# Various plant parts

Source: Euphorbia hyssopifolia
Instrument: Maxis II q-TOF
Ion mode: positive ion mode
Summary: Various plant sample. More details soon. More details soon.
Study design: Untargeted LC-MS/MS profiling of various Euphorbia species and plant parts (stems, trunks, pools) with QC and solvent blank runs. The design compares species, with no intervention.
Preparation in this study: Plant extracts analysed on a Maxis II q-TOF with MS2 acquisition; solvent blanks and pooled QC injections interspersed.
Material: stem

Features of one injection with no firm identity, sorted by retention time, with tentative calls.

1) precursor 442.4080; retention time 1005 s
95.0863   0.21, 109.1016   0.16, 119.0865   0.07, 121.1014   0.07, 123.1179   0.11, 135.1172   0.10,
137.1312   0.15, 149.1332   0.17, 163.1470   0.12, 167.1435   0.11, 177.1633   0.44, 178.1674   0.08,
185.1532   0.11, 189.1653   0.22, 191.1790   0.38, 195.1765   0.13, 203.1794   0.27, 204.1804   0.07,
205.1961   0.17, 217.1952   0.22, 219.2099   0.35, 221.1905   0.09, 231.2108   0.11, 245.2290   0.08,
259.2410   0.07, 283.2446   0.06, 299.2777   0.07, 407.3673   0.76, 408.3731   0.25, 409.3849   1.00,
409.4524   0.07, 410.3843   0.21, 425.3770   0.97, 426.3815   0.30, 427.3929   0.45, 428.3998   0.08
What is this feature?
Composition C30H52NO+; not identified further. This ion alone may not settle the call. Confidence 0.94.
Peak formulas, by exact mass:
425.3770: C30H49O+ (loss of NH3)
407.3673: C30H47+ (loss of H2O + NH3)
259.2410: C19H31+ (loss of C11H21NO)
231.2108: C17H27+
221.1905: C15H25O+
219.2099: C16H27+
217.1952: C16H25+
205.1961: C15H25+
191.1790: C14H23+
177.1633: C13H21+
167.1435: C11H19O+
119.0865: C9H11+
109.1016: C8H13+
95.0863: C7H11+

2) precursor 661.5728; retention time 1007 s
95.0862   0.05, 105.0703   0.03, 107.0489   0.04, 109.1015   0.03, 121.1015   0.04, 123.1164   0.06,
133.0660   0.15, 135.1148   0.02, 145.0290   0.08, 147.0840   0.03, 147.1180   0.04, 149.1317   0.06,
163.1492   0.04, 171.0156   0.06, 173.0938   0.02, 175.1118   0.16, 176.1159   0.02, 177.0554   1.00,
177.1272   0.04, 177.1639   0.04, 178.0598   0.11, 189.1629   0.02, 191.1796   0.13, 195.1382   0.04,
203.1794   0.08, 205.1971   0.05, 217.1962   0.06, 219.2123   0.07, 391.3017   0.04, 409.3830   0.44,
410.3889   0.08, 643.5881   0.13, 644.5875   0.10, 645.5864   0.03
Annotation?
Formula: undetermined. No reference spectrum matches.

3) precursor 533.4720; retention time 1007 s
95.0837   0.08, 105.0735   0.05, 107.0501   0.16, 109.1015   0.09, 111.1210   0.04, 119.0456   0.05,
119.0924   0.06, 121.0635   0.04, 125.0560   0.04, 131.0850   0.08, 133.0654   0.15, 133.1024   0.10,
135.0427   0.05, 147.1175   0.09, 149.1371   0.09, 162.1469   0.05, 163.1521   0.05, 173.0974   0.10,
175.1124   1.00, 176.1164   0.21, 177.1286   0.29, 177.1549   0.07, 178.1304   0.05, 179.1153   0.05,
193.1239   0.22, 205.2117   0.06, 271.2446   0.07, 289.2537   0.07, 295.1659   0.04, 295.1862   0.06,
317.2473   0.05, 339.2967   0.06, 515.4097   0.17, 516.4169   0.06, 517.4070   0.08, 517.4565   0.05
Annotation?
Fragments with one fitting formula: 131.0850 C10H11+, 109.1015 C8H13+. Ranked ion formulas (unconfirmed): C33H61N2O3+ (score 0.21, explains 35%). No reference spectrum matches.

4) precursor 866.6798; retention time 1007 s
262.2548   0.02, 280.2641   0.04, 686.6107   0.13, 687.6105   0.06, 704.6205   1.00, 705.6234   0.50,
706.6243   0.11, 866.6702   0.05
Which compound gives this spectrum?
Tentatively the lipid HexCer 44:3;O5 (C50H93NO11, [M+H-H2O]+). Confidence 0.50.
Peak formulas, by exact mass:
866.6702: C50H92NO10+ (precursor)
704.6205: C44H82NO5+ (loss of C6H10O5)
686.6107: C44H80NO4+ (loss of C6H12O6)
280.2641: C18H34NO+

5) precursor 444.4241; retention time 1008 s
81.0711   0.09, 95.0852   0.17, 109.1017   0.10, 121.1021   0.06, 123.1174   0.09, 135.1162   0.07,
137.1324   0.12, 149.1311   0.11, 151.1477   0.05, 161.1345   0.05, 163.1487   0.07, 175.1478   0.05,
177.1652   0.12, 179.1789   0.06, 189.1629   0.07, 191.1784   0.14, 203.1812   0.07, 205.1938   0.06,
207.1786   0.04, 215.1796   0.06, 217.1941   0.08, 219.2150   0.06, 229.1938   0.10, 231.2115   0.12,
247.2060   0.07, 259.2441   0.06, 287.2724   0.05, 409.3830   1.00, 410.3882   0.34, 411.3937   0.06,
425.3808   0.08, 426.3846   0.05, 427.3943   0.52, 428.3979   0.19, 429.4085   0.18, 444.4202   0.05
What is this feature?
Ion C30H54NO+, likely [M+NH4]+ of C30H50O; structure open. Likely class: Prenol lipids. Confidence 0.86.
Peak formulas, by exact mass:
444.4202: C30H54NO+ (precursor)
427.3943: C30H51O+ (loss of NH3)
409.3830: C30H49+ (loss of H2O + NH3)
287.2724: C21H35+ (loss of C9H19NO)
247.2060: C17H27O+ (loss of C13H27N)
231.2115: C17H27+
217.1941: C16H25+
215.1796: C16H23+
191.1784: C14H23+
189.1629: C14H21+
179.1789: C13H23+
175.1478: C13H19+
151.1477: C11H19+
137.1324: C10H17+
109.1017: C8H13+
95.0852: C7H11+

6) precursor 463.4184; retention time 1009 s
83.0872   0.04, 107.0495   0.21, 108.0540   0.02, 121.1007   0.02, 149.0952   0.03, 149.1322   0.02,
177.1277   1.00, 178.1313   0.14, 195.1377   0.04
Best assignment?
Ion formula probably C30H55O3+. This ion alone may not settle the call. Confidence 0.65.
Peak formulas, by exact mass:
195.1377: C12H19O2+
177.1277: C12H17O+
107.0495: C7H7O+

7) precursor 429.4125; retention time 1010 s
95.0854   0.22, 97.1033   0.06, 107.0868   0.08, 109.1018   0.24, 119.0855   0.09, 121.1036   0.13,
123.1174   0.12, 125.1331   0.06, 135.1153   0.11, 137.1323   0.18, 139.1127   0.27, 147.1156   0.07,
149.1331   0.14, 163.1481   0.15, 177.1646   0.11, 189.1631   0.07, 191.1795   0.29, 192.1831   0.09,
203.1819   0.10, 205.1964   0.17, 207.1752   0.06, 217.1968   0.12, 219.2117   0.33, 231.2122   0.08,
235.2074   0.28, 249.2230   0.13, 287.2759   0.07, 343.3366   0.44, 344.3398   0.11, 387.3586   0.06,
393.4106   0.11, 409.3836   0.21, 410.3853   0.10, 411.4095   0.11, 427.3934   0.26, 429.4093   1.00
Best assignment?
Ion C30H53O+, likely [M+H]+ of C30H52O; structure open.

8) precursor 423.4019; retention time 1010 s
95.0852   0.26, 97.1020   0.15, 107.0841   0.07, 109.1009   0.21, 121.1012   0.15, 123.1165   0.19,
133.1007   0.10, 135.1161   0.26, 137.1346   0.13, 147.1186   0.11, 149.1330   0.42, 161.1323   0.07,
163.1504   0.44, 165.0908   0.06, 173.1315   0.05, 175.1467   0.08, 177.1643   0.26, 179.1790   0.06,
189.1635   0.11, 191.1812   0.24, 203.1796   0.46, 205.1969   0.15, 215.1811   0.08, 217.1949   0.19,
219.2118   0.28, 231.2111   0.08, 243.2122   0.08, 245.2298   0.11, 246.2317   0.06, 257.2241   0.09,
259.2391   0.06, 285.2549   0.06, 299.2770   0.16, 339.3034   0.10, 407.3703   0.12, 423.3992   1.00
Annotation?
Ion formula probably C31H51+. Confidence 0.81.
Peak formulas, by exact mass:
423.3992: C31H51+ (precursor)
339.3034: C25H39+ (loss of C6H12)
231.2111: C17H27+ (loss of C14H24)
219.2118: C16H27+
217.1949: C16H25+
189.1635: C14H21+
179.1790: C13H23+
177.1643: C13H21+
173.1315: C13H17+
161.1323: C12H17+
133.1007: C10H13+
109.1009: C8H13+
97.1020: C7H13+
95.0852: C7H11+

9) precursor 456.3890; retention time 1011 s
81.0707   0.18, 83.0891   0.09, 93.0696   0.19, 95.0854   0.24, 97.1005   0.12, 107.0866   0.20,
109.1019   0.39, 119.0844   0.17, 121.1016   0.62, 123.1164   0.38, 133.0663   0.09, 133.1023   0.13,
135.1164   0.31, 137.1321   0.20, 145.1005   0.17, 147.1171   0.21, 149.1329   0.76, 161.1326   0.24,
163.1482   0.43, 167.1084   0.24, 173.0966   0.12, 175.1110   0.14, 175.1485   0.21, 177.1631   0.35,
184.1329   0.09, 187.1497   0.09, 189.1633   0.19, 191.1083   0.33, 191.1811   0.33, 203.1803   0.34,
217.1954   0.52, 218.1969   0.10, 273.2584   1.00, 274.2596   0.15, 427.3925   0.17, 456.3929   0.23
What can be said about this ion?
Ion C30H50NO2+, likely [M+NH4]+ of C30H46O2; structure open. Likely class: Prenol lipids. Confidence 0.79.
Peak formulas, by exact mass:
273.2584: C20H33+ (loss of C10H17NO2)
217.1954: C16H25+
189.1633: C14H21+
184.1329: C10H18NO2+
177.1631: C13H21+
175.1485: C13H19+
175.1110: C12H15O+
173.0966: C12H13O+
161.1326: C12H17+
145.1005: C11H13+
137.1321: C10H17+
109.1019: C8H13+
97.1005: C7H13+
95.0854: C7H11+
93.0696: C7H9+
81.0707: C6H9+

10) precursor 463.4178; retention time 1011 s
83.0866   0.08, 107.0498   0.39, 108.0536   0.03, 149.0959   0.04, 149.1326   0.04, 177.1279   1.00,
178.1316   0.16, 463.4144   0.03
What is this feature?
Ion formula probably C30H55O3+. This ion alone may not settle the call. Confidence 0.62.
Peak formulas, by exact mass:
463.4144: C30H55O3+ (precursor)
177.1279: C12H17O+
107.0498: C7H7O+

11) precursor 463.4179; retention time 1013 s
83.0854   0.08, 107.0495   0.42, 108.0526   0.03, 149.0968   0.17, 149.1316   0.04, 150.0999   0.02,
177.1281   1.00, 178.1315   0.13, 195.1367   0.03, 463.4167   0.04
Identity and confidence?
Ion formula probably C30H55O3+. This ion alone may not settle the call. Confidence 0.64.
Peak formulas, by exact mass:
463.4167: C30H55O3+ (precursor)
177.1281: C12H17O+
149.0968: C10H13O+
107.0495: C7H7O+
83.0854: C6H11+

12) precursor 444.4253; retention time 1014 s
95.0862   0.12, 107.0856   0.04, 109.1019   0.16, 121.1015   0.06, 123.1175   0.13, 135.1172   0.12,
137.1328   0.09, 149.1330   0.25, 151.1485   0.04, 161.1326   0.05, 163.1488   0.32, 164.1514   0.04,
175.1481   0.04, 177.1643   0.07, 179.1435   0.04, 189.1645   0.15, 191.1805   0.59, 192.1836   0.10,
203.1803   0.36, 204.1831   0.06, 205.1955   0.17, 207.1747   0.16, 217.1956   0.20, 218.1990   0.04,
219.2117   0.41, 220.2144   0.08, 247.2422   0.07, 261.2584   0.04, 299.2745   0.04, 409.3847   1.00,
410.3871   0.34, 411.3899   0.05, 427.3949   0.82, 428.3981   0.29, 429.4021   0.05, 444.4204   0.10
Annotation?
Ion C30H54NO+, likely [M+NH4]+ of C30H50O; structure open. Confidence 0.75.
Peak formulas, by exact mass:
444.4204: C30H54NO+ (precursor)
427.3949: C30H51O+ (loss of NH3)
409.3847: C30H49+ (loss of H2O + NH3)
247.2422: C18H31+ (loss of C12H23NO)
219.2117: C16H27+
217.1956: C16H25+
207.1747: C14H23O+
205.1955: C15H25+
189.1645: C14H21+
179.1435: C12H19O+
177.1643: C13H21+
161.1326: C12H17+
151.1485: C11H19+
137.1328: C10H17+
109.1019: C8H13+
95.0862: C7H11+
Candidates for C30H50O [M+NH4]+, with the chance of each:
0.22 beta-amyrin, CC1(C)CCC2(C)CCC3(C)C(=CCC4C5(C)CCC(O)C(C)(C)C5CCC43C)C2C1
0.04 CC(C)C1=C2CCC3(C)C(CCC4C5(C)CCC(O)C(C)(C)C5CCC43C)C2(C)CC1
0.74 none of these

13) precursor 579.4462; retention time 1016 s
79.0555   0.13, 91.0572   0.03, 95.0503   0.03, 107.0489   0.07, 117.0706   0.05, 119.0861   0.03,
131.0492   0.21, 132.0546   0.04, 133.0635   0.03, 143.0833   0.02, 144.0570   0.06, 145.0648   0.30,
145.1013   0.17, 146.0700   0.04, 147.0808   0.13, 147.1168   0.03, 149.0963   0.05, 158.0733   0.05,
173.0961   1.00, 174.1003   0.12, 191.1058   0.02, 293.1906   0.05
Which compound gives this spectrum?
Ion formula probably C38H59O4+. This ion alone may not settle the call. Confidence 0.67.
Peak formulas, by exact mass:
293.1906: C21H25O+
173.0961: C12H13O+
149.0963: C10H13O+
147.0808: C10H11O+
145.1013: C11H13+
145.0648: C10H9O+
131.0492: C9H7O+
117.0706: C9H9+
107.0489: C7H7O+

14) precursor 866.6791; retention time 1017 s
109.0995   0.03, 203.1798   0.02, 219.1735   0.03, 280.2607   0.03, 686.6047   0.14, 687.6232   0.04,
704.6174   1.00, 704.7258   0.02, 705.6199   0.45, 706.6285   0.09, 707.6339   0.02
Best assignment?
Ion formula probably C50H92NO10+. Confidence 0.50.
Peak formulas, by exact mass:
704.6174: C44H82NO5+ (loss of C6H10O5)

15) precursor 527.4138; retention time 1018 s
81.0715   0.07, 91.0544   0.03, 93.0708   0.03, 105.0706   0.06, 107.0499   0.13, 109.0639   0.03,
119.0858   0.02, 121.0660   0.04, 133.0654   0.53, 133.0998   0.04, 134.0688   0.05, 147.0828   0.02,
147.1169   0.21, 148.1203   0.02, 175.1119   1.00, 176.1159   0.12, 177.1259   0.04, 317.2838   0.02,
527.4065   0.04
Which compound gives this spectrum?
Fragments with one fitting formula: 107.0499 C7H7O+, 105.0706 C8H9+. Formula: undetermined. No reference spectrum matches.

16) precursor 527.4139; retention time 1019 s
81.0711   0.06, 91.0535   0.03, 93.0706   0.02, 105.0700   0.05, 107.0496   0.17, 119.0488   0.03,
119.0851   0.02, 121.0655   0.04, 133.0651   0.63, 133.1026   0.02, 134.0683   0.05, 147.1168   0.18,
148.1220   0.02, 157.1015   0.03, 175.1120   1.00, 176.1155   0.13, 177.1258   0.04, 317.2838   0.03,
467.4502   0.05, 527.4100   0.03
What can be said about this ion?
Fragments with one fitting formula: 107.0496 C7H7O+, 105.0700 C8H9+. Formula: undetermined. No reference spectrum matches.
